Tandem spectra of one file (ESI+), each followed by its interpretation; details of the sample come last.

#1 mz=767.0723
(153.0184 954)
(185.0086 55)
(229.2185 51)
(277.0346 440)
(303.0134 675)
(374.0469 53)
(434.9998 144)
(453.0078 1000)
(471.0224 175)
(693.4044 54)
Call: The ion is C34H23O21+. Estimated probability 0.94. Observed at 3.5 min.
Peak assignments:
- m/z 153.0184 C7H5O4+
- m/z 185.0086 C7H5O6+
- m/z 277.0346 C13H9O7+

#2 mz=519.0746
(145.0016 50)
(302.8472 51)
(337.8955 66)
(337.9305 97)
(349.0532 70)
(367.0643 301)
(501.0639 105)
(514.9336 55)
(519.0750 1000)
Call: Ion formula probably C21H20NaO14+. A better scan would help confirm this. Estimated probability 0.88. Observed at 3.5 min.
Peak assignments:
- m/z 349.0532 C14H14NaO9+
- m/z 367.0643 C14H16NaO10+
- m/z 501.0639 C21H18NaO13+
- m/z 519.0750 C21H20NaO14+ precursor
Ranked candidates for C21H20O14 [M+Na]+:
- O=C(OC1CC(O)(C(=O)O)CC(OC(=O)c2cc(O)c(O)c(O)c2)C1O)c1cc(O)c(O)c(O)c1, p=11%
- 3,4-di-O-galloylquinic acid, O=C(OC1CC(O)(C(=O)O)CC(O)C1OC(=O)c1cc(O)c(O)c(O)c1)c1cc(O)c(O)c(O)c1, p=8%
- O=C(OC1C(O)CC(OC(=O)c2cc(O)c(O)c(O)c2)(C(=O)O)CC1O)c1cc(O)c(O)c(O)c1, p=4%
- O=C(Oc1cc(C(=O)OC2CC(O)(C(=O)O)CC(O)C2O)cc(O)c1O)c1cc(O)c(O)c(O)c1, p=3%
- something else, p=74%

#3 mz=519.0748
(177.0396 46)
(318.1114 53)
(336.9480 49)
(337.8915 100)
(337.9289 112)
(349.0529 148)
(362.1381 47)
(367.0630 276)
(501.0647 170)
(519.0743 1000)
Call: Ion formula probably C21H20NaO14+. A better scan would help confirm this. Estimated probability 0.88. Observed at 3.5 min.
Peak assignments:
- m/z 177.0396 C6H9O6+
- m/z 318.1114 C17H18O6+•
- m/z 349.0529 C14H14NaO9+
- m/z 367.0630 C14H16NaO10+
- m/z 501.0647 C21H18NaO13+
- m/z 519.0743 C21H20NaO14+ precursor
Ranked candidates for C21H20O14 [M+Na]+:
- O=C(OC1CC(O)(C(=O)O)CC(OC(=O)c2cc(O)c(O)c(O)c2)C1O)c1cc(O)c(O)c(O)c1, p=11%
- 3,4-di-O-galloylquinic acid, O=C(OC1CC(O)(C(=O)O)CC(O)C1OC(=O)c1cc(O)c(O)c(O)c1)c1cc(O)c(O)c(O)c1, p=8%
- O=C(OC1C(O)CC(OC(=O)c2cc(O)c(O)c(O)c2)(C(=O)O)CC1O)c1cc(O)c(O)c(O)c1, p=4%
- O=C(Oc1cc(C(=O)OC2CC(O)(C(=O)O)CC(O)C2O)cc(O)c1O)c1cc(O)c(O)c(O)c1, p=3%
- something else, p=74%

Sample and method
Organism or sample type: Myrtus communis
Instrument: Orbitrap Fusion
Sample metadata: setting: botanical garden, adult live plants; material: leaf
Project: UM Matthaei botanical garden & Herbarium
Keywords: Plant peptides
Repository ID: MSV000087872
